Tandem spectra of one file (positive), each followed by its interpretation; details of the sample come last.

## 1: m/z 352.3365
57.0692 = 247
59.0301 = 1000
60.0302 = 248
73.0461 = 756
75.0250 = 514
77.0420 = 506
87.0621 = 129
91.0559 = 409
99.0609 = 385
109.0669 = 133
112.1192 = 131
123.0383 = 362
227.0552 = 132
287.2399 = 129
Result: Small ions: 57.0692 C4H9+. No formula scored well. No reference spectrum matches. Elutes at 28.1 min.

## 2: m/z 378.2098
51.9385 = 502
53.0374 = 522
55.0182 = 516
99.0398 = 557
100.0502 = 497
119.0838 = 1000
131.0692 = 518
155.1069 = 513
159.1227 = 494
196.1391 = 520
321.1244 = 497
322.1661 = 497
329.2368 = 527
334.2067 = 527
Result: Best ion formula, uncertain: C17H32NO8+. A better scan would help confirm this. Elutes at 28.8 min.

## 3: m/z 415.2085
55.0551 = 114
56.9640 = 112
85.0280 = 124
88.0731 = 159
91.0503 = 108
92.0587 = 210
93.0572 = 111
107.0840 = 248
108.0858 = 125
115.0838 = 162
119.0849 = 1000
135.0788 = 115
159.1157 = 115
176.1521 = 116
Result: C24H31O6+; most likely C24H30O6 as [M+H]+. No structure assigned. Estimated probability 0.80. Elutes at 28.6 min.
Fragment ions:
- 159.1157: C12H15+
- 135.0788: C9H11O+
- 119.0849: C9H11+
- 107.0840: C8H11+
- 85.0280: C4H5O2+

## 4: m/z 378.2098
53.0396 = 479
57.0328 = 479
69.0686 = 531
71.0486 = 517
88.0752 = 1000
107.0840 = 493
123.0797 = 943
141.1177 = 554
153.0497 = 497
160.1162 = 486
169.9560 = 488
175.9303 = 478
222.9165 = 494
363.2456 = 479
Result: Composition C17H32NO8+; not identified further. A better scan would help confirm this. Much of the strong signal is not assigned to this ion. Elutes at 28.1 min.

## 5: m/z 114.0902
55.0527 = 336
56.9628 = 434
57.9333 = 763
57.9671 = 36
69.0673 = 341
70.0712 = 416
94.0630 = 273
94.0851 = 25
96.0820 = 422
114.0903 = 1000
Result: Composition C6H12NO+; not identified further. Much of the strong signal is not assigned to this ion. Elutes at 28.2 min.

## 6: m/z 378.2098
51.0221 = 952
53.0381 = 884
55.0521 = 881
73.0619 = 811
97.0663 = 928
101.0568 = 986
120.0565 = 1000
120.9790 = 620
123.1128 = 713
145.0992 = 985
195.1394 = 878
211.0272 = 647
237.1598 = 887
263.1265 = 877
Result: Small ions: 53.0381 C4H5+, 51.0221 C4H3+. No formula scored well. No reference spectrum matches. Elutes at 28.6 min.

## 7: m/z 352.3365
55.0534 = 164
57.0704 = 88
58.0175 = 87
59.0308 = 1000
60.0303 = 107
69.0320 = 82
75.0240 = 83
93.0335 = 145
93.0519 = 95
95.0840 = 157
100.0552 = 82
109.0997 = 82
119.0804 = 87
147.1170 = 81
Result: Small ions: 119.0804 C4H11N2O2+, 109.0997 C8H13+, 95.0840 C7H11+, 93.0335 C6H5O+, 57.0704 C4H9+, 55.0534 C4H7+. No formula scored well. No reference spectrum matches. Elutes at 28.0 min.

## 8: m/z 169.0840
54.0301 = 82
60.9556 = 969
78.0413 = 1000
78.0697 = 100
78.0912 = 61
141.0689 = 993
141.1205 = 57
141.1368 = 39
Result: Best ion formula, uncertain: C9H13O3+. A better scan would help confirm this. Much of the strong signal is not assigned to this ion. Elutes at 28.9 min.

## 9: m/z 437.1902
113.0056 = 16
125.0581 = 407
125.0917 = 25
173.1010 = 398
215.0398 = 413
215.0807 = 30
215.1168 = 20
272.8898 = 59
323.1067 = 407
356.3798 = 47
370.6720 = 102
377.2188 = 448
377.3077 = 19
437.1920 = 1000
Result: Best ion formula, uncertain: C24H30NaO6+. A better scan would help confirm this. Elutes at 28.4 min.

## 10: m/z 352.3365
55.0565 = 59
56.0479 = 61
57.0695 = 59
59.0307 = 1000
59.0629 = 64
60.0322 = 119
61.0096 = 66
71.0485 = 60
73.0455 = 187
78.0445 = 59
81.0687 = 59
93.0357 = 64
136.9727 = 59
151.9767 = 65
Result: Small ions: 81.0687 C6H9+, 57.0695 C4H9+, 56.0479 C3H6N+. No formula scored well. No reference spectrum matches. Elutes at 28.2 min.

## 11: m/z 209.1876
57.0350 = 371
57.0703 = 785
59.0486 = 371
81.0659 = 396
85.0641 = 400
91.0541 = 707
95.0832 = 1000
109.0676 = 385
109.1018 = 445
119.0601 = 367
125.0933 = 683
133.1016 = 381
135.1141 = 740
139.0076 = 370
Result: Best ion formula, uncertain: C14H25O+. Much of the strong signal is not assigned to this ion. Elutes at 28.0 min.

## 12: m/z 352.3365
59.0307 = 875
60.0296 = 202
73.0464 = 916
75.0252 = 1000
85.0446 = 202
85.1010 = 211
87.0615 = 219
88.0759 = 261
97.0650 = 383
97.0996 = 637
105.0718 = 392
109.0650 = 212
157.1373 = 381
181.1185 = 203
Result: Small ions: 97.0996 C7H13+, 97.0650 C6H9O+, 88.0759 C4H10NO+, 85.1010 C6H13+. No formula scored well. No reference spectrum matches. Elutes at 28.0 min.

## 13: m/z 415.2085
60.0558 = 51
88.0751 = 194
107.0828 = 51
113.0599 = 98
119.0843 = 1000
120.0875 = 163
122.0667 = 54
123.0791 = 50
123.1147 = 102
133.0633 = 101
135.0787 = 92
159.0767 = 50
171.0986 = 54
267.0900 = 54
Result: C24H31O6+; most likely C24H30O6 as [M+H]+. No structure assigned. Estimated probability 0.80. Elutes at 28.6 min.
Fragment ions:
- 135.0787: C9H11O+
- 133.0633: C9H9O+
- 123.0791: C8H11O+
- 119.0843: C9H11+

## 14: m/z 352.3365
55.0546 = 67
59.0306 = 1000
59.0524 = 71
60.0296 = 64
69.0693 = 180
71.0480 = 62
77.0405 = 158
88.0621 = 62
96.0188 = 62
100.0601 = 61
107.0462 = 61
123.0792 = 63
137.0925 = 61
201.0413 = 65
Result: Small ions: 69.0693 C5H9+, 55.0546 C4H7+. No formula scored well. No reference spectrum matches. Elutes at 28.1 min.

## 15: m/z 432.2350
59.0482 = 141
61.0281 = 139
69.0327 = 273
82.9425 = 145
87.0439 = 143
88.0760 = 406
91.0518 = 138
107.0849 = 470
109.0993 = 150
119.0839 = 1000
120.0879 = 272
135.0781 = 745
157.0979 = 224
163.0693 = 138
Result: Best ion formula, uncertain: C24H34NO6+. A better scan would help confirm this. Estimated probability 0.89. Elutes at 28.4 min.
Fragment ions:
- 119.0839: C9H11+
- 109.0993: C8H13+
- 107.0849: C8H11+
- 87.0439: C4H7O2+
- 69.0327: C4H5O+
- 61.0281: C2H5O2+
- 59.0482: C3H7O+

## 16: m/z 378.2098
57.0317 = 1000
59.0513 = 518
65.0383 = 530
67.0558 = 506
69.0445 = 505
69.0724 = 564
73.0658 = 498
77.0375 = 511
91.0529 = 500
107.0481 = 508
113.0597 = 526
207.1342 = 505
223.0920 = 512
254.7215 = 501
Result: Best ion formula, uncertain: C17H32NO8+. A better scan would help confirm this. Much of the strong signal is not assigned to this ion. Elutes at 28.8 min.

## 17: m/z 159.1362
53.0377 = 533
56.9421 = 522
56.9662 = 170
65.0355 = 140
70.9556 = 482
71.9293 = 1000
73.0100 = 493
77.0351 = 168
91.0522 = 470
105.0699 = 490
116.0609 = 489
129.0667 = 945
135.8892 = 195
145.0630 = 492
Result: Best ion formula, uncertain: C9H19O2+. A better scan would help confirm this. Much of the strong signal is not assigned to this ion. Elutes at 28.5 min.

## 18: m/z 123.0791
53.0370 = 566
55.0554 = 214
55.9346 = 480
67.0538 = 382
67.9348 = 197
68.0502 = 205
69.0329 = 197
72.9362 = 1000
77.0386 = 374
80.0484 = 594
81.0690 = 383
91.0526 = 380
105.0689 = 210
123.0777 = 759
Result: Losses from the precursor: H2O to 105.0689, CH4O to 91.0526, C2H2O to 81.0690, C2H6O to 77.0386. Small ions: 105.0689 C8H9+, 81.0690 C6H9+, 80.0484 C5H6N+, 77.0386 C6H5+, 67.0538 C5H7+. No formula scored well. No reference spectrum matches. Elutes at 28.3 min.

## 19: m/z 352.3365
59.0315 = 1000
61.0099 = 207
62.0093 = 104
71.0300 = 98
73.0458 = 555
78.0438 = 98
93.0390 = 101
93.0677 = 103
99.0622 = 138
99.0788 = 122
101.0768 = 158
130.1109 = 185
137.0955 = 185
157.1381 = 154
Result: Small ions: 137.0955 C9H13O+. No formula scored well. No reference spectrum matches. Elutes at 28.2 min.

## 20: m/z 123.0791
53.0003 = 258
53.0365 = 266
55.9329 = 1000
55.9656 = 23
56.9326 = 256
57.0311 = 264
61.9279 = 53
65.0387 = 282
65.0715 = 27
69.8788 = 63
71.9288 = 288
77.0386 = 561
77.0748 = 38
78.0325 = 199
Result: C8H11O+; most likely C8H10O as [M+H]+. No structure assigned. Much of the strong signal is not assigned to this ion. Elutes at 28.1 min.

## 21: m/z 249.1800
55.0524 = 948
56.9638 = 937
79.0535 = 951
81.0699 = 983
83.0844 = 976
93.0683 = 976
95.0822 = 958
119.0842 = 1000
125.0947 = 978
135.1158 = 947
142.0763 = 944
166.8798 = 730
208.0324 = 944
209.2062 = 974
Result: The ion at 125.0947 would be the monomer if this is a proton-bound dimer. Small ions: 83.0844 C6H11+. No formula scored well. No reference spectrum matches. Elutes at 27.9 min.

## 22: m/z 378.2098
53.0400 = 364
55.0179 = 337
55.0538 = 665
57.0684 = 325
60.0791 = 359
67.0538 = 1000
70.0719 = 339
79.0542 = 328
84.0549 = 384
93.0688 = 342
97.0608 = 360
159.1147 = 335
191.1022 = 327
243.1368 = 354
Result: Best ion formula, uncertain: C17H32NO8+. A better scan would help confirm this. Much of the strong signal is not assigned to this ion. Elutes at 28.8 min.

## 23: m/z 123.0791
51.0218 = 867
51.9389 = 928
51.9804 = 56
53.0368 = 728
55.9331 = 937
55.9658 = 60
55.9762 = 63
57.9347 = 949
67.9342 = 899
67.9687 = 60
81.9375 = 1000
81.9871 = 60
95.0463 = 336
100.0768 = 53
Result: Composition C8H11O+; not identified further. A better scan would help confirm this. Much of the strong signal is not assigned to this ion. Elutes at 28.9 min.

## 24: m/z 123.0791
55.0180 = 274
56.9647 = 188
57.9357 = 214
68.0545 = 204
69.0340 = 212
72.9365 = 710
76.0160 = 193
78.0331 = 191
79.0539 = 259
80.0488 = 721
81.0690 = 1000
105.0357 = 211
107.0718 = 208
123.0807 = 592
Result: Composition C8H11O+; not identified further. Much of the strong signal is not assigned to this ion. Elutes at 28.8 min.

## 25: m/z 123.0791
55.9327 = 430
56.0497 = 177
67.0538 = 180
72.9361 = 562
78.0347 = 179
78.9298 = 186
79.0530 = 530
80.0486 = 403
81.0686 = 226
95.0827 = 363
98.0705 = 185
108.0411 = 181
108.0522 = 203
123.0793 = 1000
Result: Best ion formula, uncertain: C8H11O+. Much of the strong signal is not assigned to this ion. Elutes at 28.1 min.

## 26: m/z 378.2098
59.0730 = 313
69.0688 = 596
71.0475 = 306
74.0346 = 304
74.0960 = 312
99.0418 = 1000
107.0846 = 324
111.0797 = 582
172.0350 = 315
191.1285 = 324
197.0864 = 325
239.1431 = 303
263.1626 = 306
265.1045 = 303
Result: Best ion formula, uncertain: C17H32NO8+. A better scan would help confirm this. Elutes at 28.8 min.

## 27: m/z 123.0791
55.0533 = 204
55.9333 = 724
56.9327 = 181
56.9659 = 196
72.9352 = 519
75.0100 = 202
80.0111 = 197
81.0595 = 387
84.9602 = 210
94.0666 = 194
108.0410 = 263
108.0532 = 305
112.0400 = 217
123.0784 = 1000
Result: Best ion formula, uncertain: C8H11O+. Much of the strong signal is not assigned to this ion. Elutes at 28.0 min.

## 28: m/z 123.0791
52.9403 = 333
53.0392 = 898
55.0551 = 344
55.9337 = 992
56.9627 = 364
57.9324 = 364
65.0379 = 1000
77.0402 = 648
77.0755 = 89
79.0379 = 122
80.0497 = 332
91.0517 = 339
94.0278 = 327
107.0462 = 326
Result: C8H11O+; most likely C8H10O as [M+H]+. No structure assigned. Much of the strong signal is not assigned to this ion. Elutes at 28.0 min.

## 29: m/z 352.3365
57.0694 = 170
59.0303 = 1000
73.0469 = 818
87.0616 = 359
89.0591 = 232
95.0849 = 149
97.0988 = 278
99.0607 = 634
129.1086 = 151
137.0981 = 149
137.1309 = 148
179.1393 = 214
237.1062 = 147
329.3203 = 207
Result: Small ions: 137.1309 C10H17+, 95.0849 C7H11+, 89.0591 C4H9O2+, 57.0694 C4H9+. No formula scored well. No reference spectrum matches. Elutes at 28.7 min.

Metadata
Sample origin: Brachypodium distachyon
Mass spectrometer: 6520 Quadrupole Time-of-Flight LC/MS
Preparation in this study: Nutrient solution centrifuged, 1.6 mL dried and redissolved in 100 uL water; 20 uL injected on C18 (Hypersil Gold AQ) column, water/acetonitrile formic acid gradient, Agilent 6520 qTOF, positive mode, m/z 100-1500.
Sample metadata: material: plant growth solution; strain: Bd21 and SBW25
Project: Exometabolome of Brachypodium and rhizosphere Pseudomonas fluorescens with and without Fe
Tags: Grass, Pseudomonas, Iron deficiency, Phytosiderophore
